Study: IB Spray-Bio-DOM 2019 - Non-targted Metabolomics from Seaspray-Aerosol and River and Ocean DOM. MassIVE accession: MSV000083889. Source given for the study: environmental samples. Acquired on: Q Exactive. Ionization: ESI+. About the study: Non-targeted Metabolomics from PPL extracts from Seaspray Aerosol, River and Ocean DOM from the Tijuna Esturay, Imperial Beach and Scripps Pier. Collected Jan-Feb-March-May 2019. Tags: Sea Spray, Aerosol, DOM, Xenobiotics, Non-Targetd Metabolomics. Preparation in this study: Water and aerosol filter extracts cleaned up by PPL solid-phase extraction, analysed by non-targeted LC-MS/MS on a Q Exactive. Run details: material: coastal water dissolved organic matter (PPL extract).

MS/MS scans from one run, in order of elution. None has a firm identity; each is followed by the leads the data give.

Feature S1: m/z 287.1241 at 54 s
peaks = [(83.0494,5,"C5H7O+"),(84.0447,3,"C4H6NO+"),(88.0394,4,"C3H6NO2+ (C9H13NO4 lost)"),(93.0702,4,"C7H9+ (C5H10N2O6 lost)"),(96.0446,4,"C5H6NO+ (C7H13NO5 lost)"),(97.0288,3,"C5H5O2+ (C7H14N2O4 lost)"),(111.0443,6,"C6H7O2+ (C6H12N2O4 lost)"),(126.0550,4,"C6H8NO2+ (C6H11NO4 lost)"),(128.0711,4,"C6H10NO2+ (C6H9NO4 lost)"),(166.0506,4,"C8H8NO3+ (C4H11NO3 lost)"),(209.0932,4,"C10H13N2O3+ (C2H6O3 lost)"),(213.0870,5,"C9H13N2O4+ (C3H6O2 lost)"),(218.0989,4),(223.1094,6),(224.0957,4),(227.1059,8),(227.1468,5),(237.0878,4,"C11H13N2O4+ (CH6O2 lost)"),(241.1209,5),(245.1156,4),(248.1083,7),(253.1001,3),(255.0999,5),(257.1128,8,"C11H17N2O5+ (CH2O lost)"),(259.1310,4),(269.1135,6,"C12H17N2O5+ (H2O lost)"),(269.1551,5),(287.1256,100,"precursor")]
-> Tentative composition C12H19N2O6+. This ion alone may not settle the call. (p = 0.64)

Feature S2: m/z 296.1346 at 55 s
peaks = [(83.0495,14,"C5H7O+"),(85.0286,21,"C4H5O2+"),(87.0444,18,"C4H7O2+"),(97.0285,18,"C5H5O2+ (C6H17NO6 lost)"),(98.0606,18,"C5H8NO+ (C6H14O7 lost)"),(99.0442,22,"C5H7O2+ (C6H15NO6 lost)"),(102.0553,14,"C4H8NO2+ (C7H14O6 lost)"),(103.0392,29,"C4H7O3+ (C7H15NO5 lost)"),(104.1069,20,"C5H14NO+ (C6H8O7 lost)"),(110.0602,15,"C6H8NO+ (C5H14O7 lost)"),(124.0758,14,"C7H10NO+ (C4H12O7 lost)"),(126.0546,12,"C6H8NO2+ (C5H14O6 lost)"),(129.0548,19,"C6H9O3+ (C5H13NO5 lost)"),(130.0500,14,"C5H8NO3+ (C6H14O5 lost)"),(134.0815,26,"C5H12NO3+ (C6H10O5 lost)"),(136.0759,13,"C8H10NO+ (C3H12O7 lost)"),(144.0658,100,"C6H10NO3+ (C5H12O5 lost)"),(148.0972,15,"C6H14NO3+ (C5H8O5 lost)"),(158.0816,32,"C7H12NO3+ (C4H10O5 lost)"),(177.0765,16,"C7H13O5+ (C4H9NO3 lost)"),(204.0699,13),(204.0867,64,"C8H14NO5+ (C3H8O3 lost)"),(236.1301,15),(246.0980,17,"C10H16NO6+ (CH6O2 lost)"),(264.1075,19,"C10H18NO7+ (CH4O lost)"),(278.1441,17),(278.1774,14),(279.0976,17)]
-> Tentative composition C11H22NO8+. (p = 0.57)

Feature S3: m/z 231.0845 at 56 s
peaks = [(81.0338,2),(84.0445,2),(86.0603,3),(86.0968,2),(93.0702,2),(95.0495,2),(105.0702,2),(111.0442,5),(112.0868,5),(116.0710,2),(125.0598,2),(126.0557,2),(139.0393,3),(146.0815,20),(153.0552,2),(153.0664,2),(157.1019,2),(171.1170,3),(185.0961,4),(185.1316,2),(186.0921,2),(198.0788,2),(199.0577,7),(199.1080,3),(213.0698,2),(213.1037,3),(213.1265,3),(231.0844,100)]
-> Tentative composition C8H16NaO6+. A better scan would help confirm this.

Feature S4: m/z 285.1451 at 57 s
peaks = [(83.0493,1,"C5H7O+"),(95.0494,1,"C6H7O+ (C7H14N2O4 lost)"),(97.0650,1,"C6H9O+ (C7H12N2O4 lost)"),(107.0855,1,"C8H11+ (C5H10N2O5 lost)"),(111.0441,1,"C6H7O2+ (C7H14N2O3 lost)"),(124.0760,1,"C7H10NO+ (C6H11NO4 lost)"),(138.0550,1,"C7H8NO2+ (C6H13NO3 lost)"),(178.0865,1,"C10H12NO2+ (C3H9NO3 lost)"),(185.0923,1,"C8H13N2O3+ (C5H8O2 lost)"),(193.0979,1,"C10H13N2O2+ (C3H8O3 lost)"),(195.1130,2,"C10H15N2O2+ (C3H6O3 lost)"),(196.0969,1,"C10H14NO3+ (C3H7NO2 lost)"),(197.0925,13,"C9H13N2O3+ (C4H8O2 lost)"),(221.0925,1,"C11H13N2O3+ (C2H8O2 lost)"),(222.0765,1,"C11H12NO4+ (C2H9NO lost)"),(224.1157,5,"C11H16N2O3+•"),(225.1243,6,"C11H17N2O3+ (*N=C1CC(O)(CO)CC(NC=CC)=C1OC)"),(226.1313,3,"C11H18N2O3+•"),(239.1034,9,"C11H15N2O4+ (C2H6O lost)"),(239.1397,6,"C12H19N2O3+ (CH2O2 lost)"),(241.0815,1,"C10H13N2O5+ (C3H8 lost)"),(249.1238,1,"C13H17N2O3+ (2 H2O lost)"),(252.1108,8,"C12H16N2O4+•"),(253.1185,2,"C12H17N2O4+ (CH4O lost)"),(267.0999,2),(267.1348,2,"C13H19N2O4+ (H2O lost)"),(270.1217,16,"C12H18N2O5+•"),(285.1451,100,"precursor")]
-> [M+H]+ of C13H20N2O5, probably Palythene, CC=CNC1=C(OC)C(=NCC(=O)O)CC(O)(CO)C1. Class: Carboxylic acids and derivatives. (p = 0.75).
Possible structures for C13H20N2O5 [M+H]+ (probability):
0.75 Palythene, CC=CNC1=C(OC)C(=NCC(=O)O)CC(O)(CO)C1
0.25 not listed

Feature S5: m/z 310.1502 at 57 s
peaks = [(75.0447,10,"C3H7O2+"),(83.0494,4,"C5H7O+"),(85.0287,8,"C4H5O2+"),(87.0442,7,"C4H7O2+"),(97.0285,5,"C5H5O2+"),(98.0600,9,"C5H8NO+"),(102.0553,4,"C4H8NO2+"),(103.0392,30,"C4H7O3+"),(111.0442,5,"C6H7O2+ (C6H17NO6 lost)"),(116.0708,12,"C5H10NO2+ (C7H14O6 lost)"),(129.0546,8,"C6H9O3+ (C6H15NO5 lost)"),(130.0866,20,"C6H12NO2+ (C6H12O6 lost)"),(144.0657,19,"C6H10NO3+ (C6H14O5 lost)"),(148.0970,36,"C6H14NO3+ (C6H10O5 lost)"),(158.0815,100,"C7H12NO3+ (C5H12O5 lost)"),(218.1028,52,"C9H16NO5+ (C3H8O3 lost)"),(260.1137,5,"C11H18NO6+ (CH6O2 lost)"),(278.1241,11,"C11H20NO7+ (CH4O lost)"),(292.0840,5),(293.1150,5)]
-> Ion C12H24NO8+, likely [M+H]+ of C12H23NO8; structure open. (p = 0.90).
Possible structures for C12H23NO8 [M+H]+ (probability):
0.07 COC1OC(CC2(CO)NCC(O)C2O)C(O)C(O)C1O
0.05 COC1OC(CN2CC(O)C(O)C2CO)C(O)C(O)C1O
0.88 not listed

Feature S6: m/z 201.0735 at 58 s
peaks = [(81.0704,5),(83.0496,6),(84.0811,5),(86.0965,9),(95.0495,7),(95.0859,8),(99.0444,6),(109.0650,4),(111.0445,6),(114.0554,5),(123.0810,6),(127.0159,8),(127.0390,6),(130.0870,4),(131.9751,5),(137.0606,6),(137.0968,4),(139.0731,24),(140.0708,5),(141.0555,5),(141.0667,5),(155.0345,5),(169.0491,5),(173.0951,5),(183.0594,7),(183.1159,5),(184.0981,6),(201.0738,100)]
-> Fragments with one fitting formula: 155.0345 C7H7O4+, 127.0390 C6H7O3+. Formula: undetermined. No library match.

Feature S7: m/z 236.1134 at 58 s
peaks = [(84.0447,33,"C4H6NO+ (C5H12O5 lost)"),(96.0444,8,"C5H6NO+ (C4H12O5 lost)"),(97.0286,9,"C5H5O2+ (C4H13NO4 lost)"),(98.0602,20,"C5H8NO+ (C4H10O5 lost)"),(99.0438,9,"C5H7O2+ (C4H11NO4 lost)"),(109.0285,6,"C6H5O2+ (C3H13NO4 lost)"),(111.0444,13,"C6H7O2+ (C3H11NO4 lost)"),(116.0706,13,"C5H10NO2+ (C4H8O4 lost)"),(118.0500,10,"C4H8NO3+ (C5H10O3 lost)"),(126.0552,97,"C6H8NO2+ (C3H10O4 lost)"),(127.0393,6,"C6H7O3+ (C3H11NO3 lost)"),(138.0553,100,"C7H8NO2+ (C2H10O4 lost)"),(140.0708,12,"C7H10NO2+ (C2H8O4 lost)"),(141.0546,11,"C7H9O3+ (C2H9NO3 lost)"),(144.0659,52,"C6H10NO3+ (C3H8O3 lost)"),(158.0817,11,"C7H12NO3+ (C2H6O3 lost)"),(168.0658,36,"C8H10NO3+ (CH8O3 lost)"),(176.0916,8,"C7H14NO4+ (C2H4O2 lost)"),(176.1071,12),(178.0883,10),(186.0767,29,"C8H12NO4+ (CH6O2 lost)"),(190.0866,10),(190.1227,8),(192.1021,7),(204.0870,46,"C8H14NO5+ (CH4O lost)"),(218.0824,15),(218.1010,12),(218.1208,20)]
-> [M+H]+ of C9H17NO6; probably Methyl 2-acetamido-2-deoxy-glucopyranoside, COC1OC(CO)C(O)C(O)C1NC(C)=O or a near isomer. (p = 0.75)

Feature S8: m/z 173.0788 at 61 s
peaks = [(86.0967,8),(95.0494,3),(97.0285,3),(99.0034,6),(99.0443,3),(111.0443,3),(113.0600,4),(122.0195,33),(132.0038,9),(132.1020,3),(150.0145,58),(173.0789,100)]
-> Fragments with one fitting formula: 99.0443 C5H7O2+, 97.0285 C5H5O2+. Formula: undetermined. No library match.

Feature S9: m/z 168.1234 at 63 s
peaks = [(84.9600,5),(89.0599,100,"C4H9O2+ (*CCOCCO)"),(107.0705,6,"C4H11O3+ (*OCCOCCO)"),(126.0552,6),(133.0861,11,"C6H13O3+ (H2O + NH3 lost)"),(151.0968,50,"C6H15O4+ (NH3 lost)")]
-> [M+NH4]+ of C6H14O4, probably Triethylene glycol, OCCOCCOCCO. Class: Organooxygen compounds. (p = 0.80).
Possible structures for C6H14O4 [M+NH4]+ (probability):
0.80 Triethylene glycol, OCCOCCOCCO
0.20 not listed

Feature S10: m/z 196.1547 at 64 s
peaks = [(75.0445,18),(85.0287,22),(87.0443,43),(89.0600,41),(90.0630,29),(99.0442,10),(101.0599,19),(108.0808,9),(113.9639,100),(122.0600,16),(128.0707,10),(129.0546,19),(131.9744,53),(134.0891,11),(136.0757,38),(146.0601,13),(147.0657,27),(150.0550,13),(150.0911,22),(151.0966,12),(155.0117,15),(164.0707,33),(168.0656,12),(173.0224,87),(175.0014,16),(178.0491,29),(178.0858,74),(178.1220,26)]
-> Tentative composition C8H22NO4+. This ion alone may not settle the call.

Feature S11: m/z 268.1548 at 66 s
peaks = [(85.0287,1,"C4H5O2+ (C10H17NO2 lost)"),(95.0494,1,"C6H7O+ (C8H15NO3 lost)"),(108.0810,1,"C7H10N+ (C7H12O4 lost)"),(110.0603,1,"C6H8NO+ (C8H14O3 lost)"),(111.0445,1,"C6H7O2+ (C8H15NO2 lost)"),(120.0807,1,"C8H10N+ (C6H12O4 lost)"),(127.0394,1,"C6H7O3+ (C8H15NO lost)"),(136.0623,1),(140.0711,1,"C7H10NO2+ (C7H12O2 lost)"),(150.1281,1,"C10H16N+ (C4H6O4 lost)"),(162.0913,1,"C10H12NO+ (C4H10O3 lost)"),(178.0853,1),(204.0655,1),(204.1033,2),(208.0969,1,"C11H14NO3+ (C3H8O lost)"),(208.1330,3,"C12H18NO2+ (C2H4O2 lost)"),(222.0764,1),(222.1139,2),(222.1497,1,"C13H20NO2+ (CH2O2 lost)"),(223.1084,1),(232.0607,1),(232.0974,2),(236.0908,1),(250.0704,1),(250.1054,5),(250.1446,3,"C14H20NO3+ (H2O lost)"),(251.1042,1),(268.1554,100,"precursor")]
-> Ion C14H22NO4+, likely [M+H]+ of C14H21NO4; structure open. (p = 0.85).
Possible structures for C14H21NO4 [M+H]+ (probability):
0.31 3,5-diethoxycarbonyl-1,4-dihydrocollidine, CCOC(=O)C1=C(C)NC(C)=C(C(=O)OCC)C1C
0.04 Aspersitin, CCC(C)C(=O)C1=C(N)C(C)(O)C(=O)C(C)=C1OC
0.65 not listed

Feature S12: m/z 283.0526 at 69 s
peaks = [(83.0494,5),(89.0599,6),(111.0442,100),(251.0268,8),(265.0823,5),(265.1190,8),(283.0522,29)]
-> Fragments with one fitting formula: 89.0599 C4H9O2+, 83.0494 C5H7O+. Candidate ion formulas, none certain: C17H12ClO2+ (score 0.14, explains 46%). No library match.

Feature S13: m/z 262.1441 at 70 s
peaks = [(83.0494,1,"C5H7O+ (C10H13NO2 lost)"),(85.0287,1,"C4H5O2+ (C11H15NO lost)"),(99.0443,1,"C5H7O2+ (C10H13NO lost)"),(110.0602,1,"C6H8NO+ (C9H12O2 lost)"),(124.0758,1,"C7H10NO+ (C8H10O2 lost)"),(125.0714,1),(126.0551,1,"C6H8NO2+ (C9H12O lost)"),(126.0744,1),(130.0864,1,"C6H12NO2+ (C9H8O lost)"),(138.0551,1,"C7H8NO2+ (C8H12O lost)"),(141.0554,1,"C7H9O3+ (C8H11N lost)"),(152.0710,1,"C8H10NO2+ (C7H10O lost)"),(170.0818,1,"C8H12NO3+ (C7H8 lost)"),(184.0975,1,"C9H14NO3+ (C6H6 lost)"),(198.0926,1,"C13H12NO+ (C2H8O2 lost)"),(200.1067,1,"C13H14NO+ (C2H6O2 lost)"),(202.0872,1,"C12H12NO2+ (C3H8O lost)"),(202.1229,1,"C13H16NO+ (C2H4O2 lost)"),(212.0926,1),(216.1017,3,"C13H14NO2+ (C2H6O lost)"),(218.0442,1),(218.1175,1,"C13H16NO2+ (C2H4O lost)"),(221.1175,1,"C13H17O3+ (C2H3N lost)"),(227.0912,1),(244.0262,1),(244.0975,2),(244.1357,3),(262.1445,100,"precursor")]
-> Tentative composition C15H20NO3+. (p = 0.81)

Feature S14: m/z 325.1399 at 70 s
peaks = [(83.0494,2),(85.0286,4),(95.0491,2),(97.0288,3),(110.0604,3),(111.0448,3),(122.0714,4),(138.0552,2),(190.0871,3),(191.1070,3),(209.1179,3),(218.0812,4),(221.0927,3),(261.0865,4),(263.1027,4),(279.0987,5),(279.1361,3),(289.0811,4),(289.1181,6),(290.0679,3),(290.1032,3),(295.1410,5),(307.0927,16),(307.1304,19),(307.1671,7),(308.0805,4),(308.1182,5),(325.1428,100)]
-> Mass differences fit H2O to 307.1304, H2O + NH3 to 290.1032, 2 H2O to 289.1181, C2H6O to 279.0987. Fragments with one fitting formula: 138.0552 C7H8NO2+, 122.0714 C6H8N3+, 111.0448 C6H7O2+, 110.0604 C6H8NO+, 97.0288 C5H5O2+, 95.0491 C6H7O+, 85.0286 C4H5O2+, 83.0494 C5H7O+. Formula: undetermined. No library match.

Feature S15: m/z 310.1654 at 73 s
peaks = [(85.0286,1,"C4H5O2+"),(87.0443,1,"C4H7O2+"),(99.0442,1,"C5H7O2+"),(111.0443,2,"C6H7O2+ (C10H17NO3 lost)"),(124.0758,1,"C7H10NO+ (C9H14O4 lost)"),(124.1124,2,"C8H14N+ (C8H10O5 lost)"),(127.0393,1,"C6H7O3+ (C10H17NO2 lost)"),(128.0711,1,"C6H10NO2+ (C10H14O3 lost)"),(144.0660,2,"C6H10NO3+ (C10H14O2 lost)"),(148.0974,1,"C6H14NO3+ (C10H10O2 lost)"),(152.0716,1,"C8H10NO2+ (C8H14O3 lost)"),(158.0816,4,"C7H12NO3+ (C9H12O2 lost)"),(218.1027,2,"C9H16NO5+ (C7H8 lost)"),(246.0761,1),(246.1133,2,"C14H16NO3+ (C2H8O2 lost)"),(246.1502,1,"C15H20NO2+ (CH2O2 + H2O lost)"),(247.1083,1),(248.0910,1,"C13H14NO4+ (C3H10O lost)"),(250.1080,2,"C13H16NO4+ (C3H8O lost)"),(264.1295,1),(265.1166,2),(274.0885,1),(274.1437,1,"C16H20NO3+ (2 H2O lost)"),(292.0836,2),(292.1291,5),(292.1580,5),(293.1133,4),(310.1656,100,"precursor")]
-> Tentative composition C16H24NO5+. (p = 0.54)

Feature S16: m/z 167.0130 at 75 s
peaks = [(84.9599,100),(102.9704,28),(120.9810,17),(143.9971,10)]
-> Likely inorganic or metal-containing ion. (p = 0.80)

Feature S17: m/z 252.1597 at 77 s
peaks = [(83.0493,3,"C5H7O+ (C9H15NO2 lost)"),(104.1075,1,"C5H14NO+ (C9H8O2 lost)"),(108.0809,1,"C7H10N+ (C7H12O3 lost)"),(110.0604,1,"C6H8NO+ (C8H14O2 lost)"),(111.0441,11,"C6H7O2+ (C8H15NO lost)"),(124.0759,22,"C7H10NO+ (C7H12O2 lost)"),(136.0621,3),(136.0757,1,"C8H10NO+ (C6H12O2 lost)"),(162.0917,1,"C10H12NO+ (C4H10O2 lost)"),(166.1227,1,"C10H16NO+ (C4H6O2 lost)"),(178.0866,1,"C10H12NO2+ (C4H10O lost)"),(188.1073,2,"C12H14NO+ (C2H8O2 lost)"),(190.0860,2,"C11H12NO2+ (C3H10O lost)"),(192.1012,2,"C11H14NO2+ (C3H8O lost)"),(192.1384,3,"C12H18NO+ (C2H4O2 lost)"),(206.0820,1),(206.1172,4,"C12H16NO2+ (C2H6O lost)"),(206.1543,1,"C13H20NO+ (CH2O2 lost)"),(207.1131,1),(208.0967,1,"C11H14NO3+ (C3H8 lost)"),(208.1697,1,"C13H22NO+ (CO2 lost)"),(216.1025,1),(220.0977,2),(234.0770,3),(234.1126,18),(234.1462,2),(235.1088,1),(252.1600,100,"precursor")]
-> Tentative composition C14H22NO3+. (p = 0.69)

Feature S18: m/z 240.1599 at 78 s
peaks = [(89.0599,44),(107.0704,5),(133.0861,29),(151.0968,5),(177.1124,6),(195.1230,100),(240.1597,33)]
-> Tentative composition C13H22NO3+. A better scan would help confirm this.

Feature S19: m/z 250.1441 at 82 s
peaks = [(84.0447,1,"C4H6NO+ (C10H14O2 lost)"),(85.0287,1,"C4H5O2+ (C10H15NO lost)"),(98.0604,2,"C5H8NO+ (C9H12O2 lost)"),(111.0443,1,"C6H7O2+ (C8H13NO lost)"),(114.0552,2,"C5H8NO2+ (C9H12O lost)"),(124.0760,1,"C7H10NO+ (C7H10O2 lost)"),(126.0550,3,"C6H8NO2+ (C8H12O lost)"),(138.0552,3,"C7H8NO2+ (C7H12O lost)"),(140.0704,2,"C7H10NO2+ (C7H10O lost)"),(141.0549,2,"C7H9O3+ (C7H11N lost)"),(144.0658,2,"C6H10NO3+ (C8H10 lost)"),(158.0815,5,"C7H12NO3+ (C7H8 lost)"),(162.0918,1,"C10H12NO+ (C4H8O2 lost)"),(168.0656,2,"C8H10NO3+ (C6H10 lost)"),(176.1072,2,"C11H14NO+ (C3H6O2 lost)"),(182.0807,2,"C9H12NO3+ (C5H8 lost)"),(186.0916,1,"C12H12NO+ (C2H8O2 lost)"),(190.0864,1,"C11H12NO2+ (C3H8O lost)"),(190.1228,1,"C12H16NO+ (C2H4O2 lost)"),(200.0919,2),(204.1018,3,"C12H14NO2+ (C2H6O lost)"),(206.1186,2,"C12H16NO2+ (C2H4O lost)"),(214.1234,1,"C14H16NO+ (2 H2O lost)"),(218.1026,3),(222.1135,1,"C12H16NO3+ (C2H4 lost)"),(232.0967,8),(232.1346,5),(250.1444,100,"precursor")]
-> Ion formula C14H20NO3+; adduct and structure open. (p = 1.00)
